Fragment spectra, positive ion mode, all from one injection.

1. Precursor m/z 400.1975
400.197 5.6 = C20H26N5O4+ precursor; 383.186 3.2; 382.187 14.3 = C20H24N5O3+; 365.181 7.0; 364.177 34.1 = C20H22N5O2+; 336.180 7.1 = C19H22N5O+; 264.141 7.9; 263.139 57.2 = C14H19N2O3+; 253.130 5.0; 236.121 5.6; 235.118 43.4 = C11H15N4O2+; 217.133 3.2; 217.108 5.0 = C11H13N4O+; 188.070 4.2 = C11H10NO2+; 186.087 6.8 = C7H12N3O3+; 166.087 3.1; 162.102 3.2; 158.092 6.8 = C6H12N3O2+; 156.077 9.1; 120.081 4.3; 111.074 6.6; 110.071 100.0 = C5H8N3+; 83.061 3.9; 70.066 9.5 = C4H8N+
Annotation: Likely NC(Cc1cnc[nH]1)C(=O)N1CCCC1C(=O)NC(Cc1ccccc1)C(=O)O or a close isomer (C20H25N5O4, [M+H]+). Class: Polypeptides. Confidence 0.76. RT = 1.0 min.
Structure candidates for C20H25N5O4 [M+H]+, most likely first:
- NC(Cc1cnc[nH]1)C(=O)N1CCCC1C(=O)NC(Cc1ccccc1)C(=O)O (76%)
- none of these (24%)

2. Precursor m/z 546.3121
287.178 11.3; 286.175 52.1 = C13H24N3O4+; 284.130 12.2; 283.125 44.4 = C8H19N4O7+; 269.151 5.7; 263.146 3.5; 262.146 10.8; 261.144 100.0 = C11H21N2O5+; 245.123 3.3; 244.118 19.1; 240.171 5.2 = C12H22N3O2+; 232.178 4.8; 231.170 20.7 = C11H23N2O3+; 230.110 4.5; 229.157 21.9; 215.138 6.5 = C10H19N2O3+; 213.119 4.3 = C5H17N4O5+; 198.114 14.7 = C13H14N2+•; 156.085 5.5; 155.081 46.3 = C7H11N2O2+; 133.106 5.0; 132.102 44.6 = C6H14NO2+; 130.048 4.2; 127.086 23.9 = C6H11N2O+; 86.096 8.3 = C5H12N+; 72.082 3.2
Annotation: Ion formula probably C24H44N5O9+. This spectrum alone may not be enough to confirm it. Confidence 0.64. RT = 1.2 min

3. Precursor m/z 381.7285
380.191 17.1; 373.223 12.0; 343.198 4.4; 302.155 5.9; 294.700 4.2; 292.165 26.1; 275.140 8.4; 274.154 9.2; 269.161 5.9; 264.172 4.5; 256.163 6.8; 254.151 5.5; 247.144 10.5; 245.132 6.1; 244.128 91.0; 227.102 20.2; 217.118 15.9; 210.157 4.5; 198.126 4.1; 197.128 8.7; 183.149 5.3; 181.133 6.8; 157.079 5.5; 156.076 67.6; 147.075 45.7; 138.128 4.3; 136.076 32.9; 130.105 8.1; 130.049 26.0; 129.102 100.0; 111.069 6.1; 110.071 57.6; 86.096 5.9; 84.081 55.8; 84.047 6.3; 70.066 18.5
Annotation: Low-mass fragments fit 147.075 C5H11N2O3+, 136.076 C8H10NO+, 130.049 C5H8NO3+, 86.096 C5H12N+, 84.081 C5H10N+, 70.066 C4H8N+. Possible markers: 136.076 (tyrosine immonium), 84.081 (lysine or pipecolate immonium), 70.066 (proline immonium). No confident formula. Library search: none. RT = 0.8 min

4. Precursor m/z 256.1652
244.164 56.7; 226.157 9.6; 211.140 6.3; 209.131 7.7; 195.111 21.9 = C10H15N2O2+; 183.146 18.5; 156.077 29.6 = C6H10N3O2+; 155.082 30.5 = C7H11N2O2+; 148.117 6.7; 147.112 58.9 = C6H15N2O2+; 136.078 5.3; 130.108 8.0; 130.086 41.0 = C6H12NO2+; 129.103 31.2 = C6H13N2O+; 127.086 82.1 = C6H11N2O+; 126.055 6.2 = C6H8NO2+; 120.080 8.1; 110.072 88.2 = C5H8N3+; 93.044 5.3 = C5H5N2+; 86.095 11.7; 85.083 6.6; 84.081 29.2 = C5H10N+; 83.061 6.8 = C4H7N2+; 70.066 100.0 = C4H8N+
Annotation: Ion formula probably C12H22N3O3+. This spectrum alone may not be enough to confirm it. Confidence 0.60. RT = 0.9 min

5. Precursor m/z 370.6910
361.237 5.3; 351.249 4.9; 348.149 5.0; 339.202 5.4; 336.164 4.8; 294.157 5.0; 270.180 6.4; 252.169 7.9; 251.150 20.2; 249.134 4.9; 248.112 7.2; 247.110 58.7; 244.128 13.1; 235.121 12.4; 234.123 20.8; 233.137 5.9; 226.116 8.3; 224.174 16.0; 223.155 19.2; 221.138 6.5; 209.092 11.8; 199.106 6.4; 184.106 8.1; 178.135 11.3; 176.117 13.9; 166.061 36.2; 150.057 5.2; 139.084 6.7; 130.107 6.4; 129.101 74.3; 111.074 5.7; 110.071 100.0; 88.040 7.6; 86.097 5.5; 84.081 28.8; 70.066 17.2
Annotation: Low-mass fragments fit 88.040 C3H6NO2+, 86.097 C5H12N+, 84.081 C5H10N+, 70.066 C4H8N+. Possible markers: 84.081 (lysine or pipecolate immonium), 70.066 (proline immonium). No confident formula. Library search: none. RT = 1.2 min

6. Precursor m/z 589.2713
589.271 75.3 = C26H37N8O8+ precursor; 573.247 5.6; 572.244 14.4 = C26H34N7O8+; 492.219 6.7 = C21H30N7O7+; 476.208 4.4; 475.211 22.3; 474.208 86.5; 447.216 10.7; 446.213 40.6; 381.187 13.5; 364.179 14.8; 363.177 68.8; 347.153 20.4; 346.150 100.0; 326.207 9.7; 318.156 16.8; 302.161 11.0 = C15H20N5O2+; 300.146 3.1; 267.126 4.2; 266.124 26.7; 249.098 4.3 = C11H13N4O3+; 244.128 3.4; 238.128 3.8; 227.103 13.2; 226.118 13.2 = C10H16N3O3+; 213.123 9.7 = C10H17N2O3+; 211.142 4.1; 209.092 10.4 = C10H13N2O3+; 192.083 3.4; 191.081 27.3 = C10H11N2O2+; 181.097 13.4 = C9H13N2O2+; 155.092 17.0 = C6H11N4O+; 110.071 23.2 = C5H8N3+
Annotation: C26H37N8O8+; most likely C26H36N8O8 as [M+H]+. No structure assigned. Confidence 0.82. RT = 1.0 min.
Structure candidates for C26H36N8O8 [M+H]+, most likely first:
- NC(=O)CCC(NC(=O)C(Cc1cnc[nH]1)NC(=O)C1CCCN1C(=O)C1CCC(=O)N1)C(=O)N1CCCC1C(=O)O (in silico) (14%)
- none of these (86%)

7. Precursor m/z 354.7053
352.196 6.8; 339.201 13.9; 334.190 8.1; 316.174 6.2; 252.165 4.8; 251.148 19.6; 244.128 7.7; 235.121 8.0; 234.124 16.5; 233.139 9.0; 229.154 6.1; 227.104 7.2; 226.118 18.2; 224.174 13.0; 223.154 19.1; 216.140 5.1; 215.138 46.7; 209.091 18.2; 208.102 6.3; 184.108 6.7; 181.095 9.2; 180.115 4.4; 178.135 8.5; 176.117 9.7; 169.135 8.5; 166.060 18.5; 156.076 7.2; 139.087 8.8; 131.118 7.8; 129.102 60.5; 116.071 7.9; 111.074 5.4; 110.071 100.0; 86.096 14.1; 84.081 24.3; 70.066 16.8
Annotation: Low-mass fragments fit 139.087 C7H11N2O+, 116.071 C5H10NO2+, 86.096 C5H12N+, 84.081 C5H10N+, 70.066 C4H8N+. Possible markers: 84.081 (lysine or pipecolate immonium), 70.066 (proline immonium). No confident formula. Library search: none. RT = 0.9 min

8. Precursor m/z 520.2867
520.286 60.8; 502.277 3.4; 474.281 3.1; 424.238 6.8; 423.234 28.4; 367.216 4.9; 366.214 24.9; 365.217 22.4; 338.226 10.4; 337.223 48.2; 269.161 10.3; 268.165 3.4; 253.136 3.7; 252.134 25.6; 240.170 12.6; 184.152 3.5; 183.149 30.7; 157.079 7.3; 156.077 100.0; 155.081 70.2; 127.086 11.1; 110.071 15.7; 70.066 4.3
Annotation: Formula candidates: C23H42N3O10+ (92% of fragment height). Top candidate: [M+H]+ of C23H41N3O10. If C23H42N3O10+: peaks explained: 423.234 C18H35N2O9+, 365.217 C17H33O8+, 337.223 C16H33O7+, 252.134 C12H18N3O3+, 240.170 C12H22N3O2+, 183.149 C10H19N2O+, 156.077 C6H10N3O2+, 155.081 C7H11N2O2+, 127.086 C6H11N2O+, 110.071 C5H8N3+, 70.066 C4H8N+. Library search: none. RT = 0.9 min

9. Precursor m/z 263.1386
263.138 12.2 = C14H19N2O3+ precursor; 199.117 3.3; 198.111 9.9 = C10H16NO3+; 166.084 4.6; 156.076 12.9; 152.108 7.0 = C9H14NO+; 142.049 10.3 = C6H8NO3+; 132.100 8.0 = C6H14NO2+; 130.050 4.6 = C5H8NO3+; 121.085 4.0; 120.080 17.6; 110.071 16.2; 86.096 20.7 = C5H12N+; 84.044 33.4 = C4H6NO+; 70.066 100.0 = C4H8N+
Annotation: Tentatively Prolylyphenylalanine, O=C(O)C(Cc1ccccc1)NC(=O)C1CCCN1 or a related isomer (C14H18N2O3, [M+H]+). Class: Carboxylic acids and derivatives. Confidence 0.66. RT = 1.2 min.
Structure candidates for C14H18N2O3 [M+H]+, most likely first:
- Prolylyphenylalanine, O=C(O)C(Cc1ccccc1)NC(=O)C1CCCN1 (66%)
- none of these (34%)

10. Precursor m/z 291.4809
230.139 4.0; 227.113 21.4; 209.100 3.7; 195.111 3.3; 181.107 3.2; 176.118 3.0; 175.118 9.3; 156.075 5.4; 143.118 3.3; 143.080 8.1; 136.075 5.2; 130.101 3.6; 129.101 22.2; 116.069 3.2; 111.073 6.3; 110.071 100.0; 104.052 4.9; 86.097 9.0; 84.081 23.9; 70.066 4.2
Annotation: Low-mass fragments fit 86.097 C5H12N+, 84.081 C5H10N+. Possible markers: 84.081 (lysine or pipecolate immonium). No confident formula. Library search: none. RT = 1.1 min

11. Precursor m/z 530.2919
530.291 24.2 = C22H40N7O8+ precursor; 513.268 7.8 = C22H37N6O8+; 417.209 6.2; 402.235 9.3 = C17H32N5O6+; 400.182 9.7 = C16H26N5O7+; 385.209 13.2; 384.223 19.4 = C17H30N5O5+; 360.187 7.6 = C14H26N5O6+; 343.161 5.4 = C14H23N4O6+; 339.203 8.6; 289.149 6.0 = C11H21N4O5+; 272.125 7.7; 271.139 16.4; 270.181 22.0 = C13H24N3O3+; 262.122 11.8; 261.118 100.0 = C9H17N4O5+; 245.094 9.0; 244.092 75.7; 243.107 9.0; 227.066 35.2; 226.082 18.8; 225.160 4.9 = C12H21N2O2+; 216.098 10.0; 214.118 12.5 = C9H16N3O3+; 202.082 26.3; 199.071 8.0; 185.056 18.1; 171.112 40.6 = C8H15N2O2+; 157.097 24.0 = C7H13N2O2+; 147.076 34.1 = C5H11N2O3+; 143.117 5.8 = C7H15N2O+; 133.060 12.0 = C4H9N2O3+; 130.050 13.3 = C5H8NO3+; 129.102 20.6 = C6H13N2O+; 86.097 11.2 = C5H12N+; 72.081 9.2 = C4H10N+
Annotation: Tentatively CCC(C)C(N)C(=O)NCC(=O)NC(C(=O)NC(CC(N)=O)C(=O)NC(CCC(N)=O)C(=O)O)C(C)C or a related isomer (C22H39N7O8, [M+H]+). Confidence 0.51. RT = 1.3 min.
Structure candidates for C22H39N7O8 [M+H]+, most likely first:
- CCC(C)C(N)C(=O)NCC(=O)NC(C(=O)NC(CC(N)=O)C(=O)NC(CCC(N)=O)C(=O)O)C(C)C (14%)
- CC(C)CC(N)C(=O)NCC(=O)NC(C(=O)NC(CC(N)=O)C(=O)NC(CCC(N)=O)C(=O)O)C(C)C (in silico) (3%)
- none of these (83%)

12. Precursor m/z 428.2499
428.249 9.0 = C19H34N5O6+ precursor; 340.202 3.4; 339.200 11.6 = C16H27N4O4+; 331.196 8.4 = C14H27N4O5+; 321.188 4.4; 314.172 6.1; 261.058 3.3; 242.148 14.5 = C11H20N3O3+; 227.079 25.6; 225.127 6.2 = C16H17O+; 218.112 32.6 = C8H16N3O4+; 212.146 3.4; 211.145 22.0 = C11H19N2O2+; 210.050 3.7; 208.099 4.5; 202.091 5.6; 201.087 70.8 = C8H13N2O4+; 200.103 74.5 = C8H14N3O3+; 188.102 3.3; 188.069 16.2 = C11H10NO2+; 184.152 9.9; 183.149 100.0 = C10H19N2O+; 169.096 3.5; 156.069 3.4; 155.083 12.0; 146.060 4.3 = C9H8NO+; 144.079 3.3; 131.117 5.5 = C6H15N2O+; 129.099 3.9; 110.072 4.0; 101.072 8.3 = C4H9N2O+; 86.097 12.2 = C5H12N+; 84.045 3.7; 70.066 10.6 = C4H8N+
Annotation: Tentatively CC(C)CC(NC(=O)C1CCCN1)C(=O)NC(CCC(N)=O)C(=O)NC(C)C(=O)O or a related isomer (C19H33N5O6, [M+H]+). Confidence 0.53. RT = 1.0 min.
Structure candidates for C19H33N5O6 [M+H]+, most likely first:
- CC(C)CC(NC(=O)C1CCCN1)C(=O)NC(CCC(N)=O)C(=O)NC(C)C(=O)O (32%)
- CCC(C)C(NC(=O)C1CCCN1)C(=O)NC(CCC(N)=O)C(=O)NC(C)C(=O)O (25%)
- none of these (43%)

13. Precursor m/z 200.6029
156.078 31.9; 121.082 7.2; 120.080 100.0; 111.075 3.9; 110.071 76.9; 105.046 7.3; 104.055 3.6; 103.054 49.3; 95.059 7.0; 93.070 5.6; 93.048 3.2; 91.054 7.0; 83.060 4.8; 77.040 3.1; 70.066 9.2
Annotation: No confident formula. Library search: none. RT = 0.8 min

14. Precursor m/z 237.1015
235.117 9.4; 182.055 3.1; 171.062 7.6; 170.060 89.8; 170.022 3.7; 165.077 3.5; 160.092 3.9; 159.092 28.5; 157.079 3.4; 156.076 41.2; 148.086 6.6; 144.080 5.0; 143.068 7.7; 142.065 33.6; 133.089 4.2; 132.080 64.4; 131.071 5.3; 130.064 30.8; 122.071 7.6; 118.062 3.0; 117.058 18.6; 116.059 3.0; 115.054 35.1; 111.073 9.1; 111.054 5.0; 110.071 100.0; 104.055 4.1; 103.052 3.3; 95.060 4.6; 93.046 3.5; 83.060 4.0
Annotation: Formula candidates: C15H13N2O+ (74% of fragment height). Top candidate: [M+H]+ of C15H12N2O. If C15H13N2O+: fragments: 170.060 C11H8NO+, 144.080 C10H10N+, 142.065 C10H8N+, 132.080 C9H10N+, 130.064 C9H8N+, 115.054 C9H7+, 111.054 C5H7N2O+, 95.060 C5H7N2+. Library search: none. RT = 1.3 min

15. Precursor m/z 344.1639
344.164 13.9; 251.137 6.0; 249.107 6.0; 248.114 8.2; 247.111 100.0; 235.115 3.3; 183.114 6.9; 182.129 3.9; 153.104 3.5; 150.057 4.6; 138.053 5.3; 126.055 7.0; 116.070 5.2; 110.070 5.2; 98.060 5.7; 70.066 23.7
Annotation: Low-mass fragments fit 116.070 C5H10NO2+, 70.066 C4H8N+. Possible markers: 70.066 (proline immonium). Formula candidates: C15H26N3O4S+ (87% of fragment height). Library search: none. RT = 0.8 min

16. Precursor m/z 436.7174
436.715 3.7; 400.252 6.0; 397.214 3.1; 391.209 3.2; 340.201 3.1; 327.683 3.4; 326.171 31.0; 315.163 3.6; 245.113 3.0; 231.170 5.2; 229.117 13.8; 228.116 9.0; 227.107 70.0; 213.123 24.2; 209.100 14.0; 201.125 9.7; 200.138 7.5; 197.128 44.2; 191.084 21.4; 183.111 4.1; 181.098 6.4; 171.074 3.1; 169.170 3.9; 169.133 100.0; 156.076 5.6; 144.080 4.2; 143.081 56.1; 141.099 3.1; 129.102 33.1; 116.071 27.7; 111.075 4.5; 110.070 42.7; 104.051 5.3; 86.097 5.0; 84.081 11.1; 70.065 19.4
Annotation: Low-mass fragments fit 143.081 C6H11N2O2+, 116.071 C5H10NO2+, 84.081 C5H10N+, 70.065 C4H8N+. Possible markers: 70.065 (proline immonium). No confident formula. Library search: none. RT = 1.2 min

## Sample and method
Source given for the study: food metagenome
Acquired on: maXis
Method: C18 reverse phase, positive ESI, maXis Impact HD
Material: food
Extract: ethanol-water
Study: GFOP - Food - Plate1-26;28
Repository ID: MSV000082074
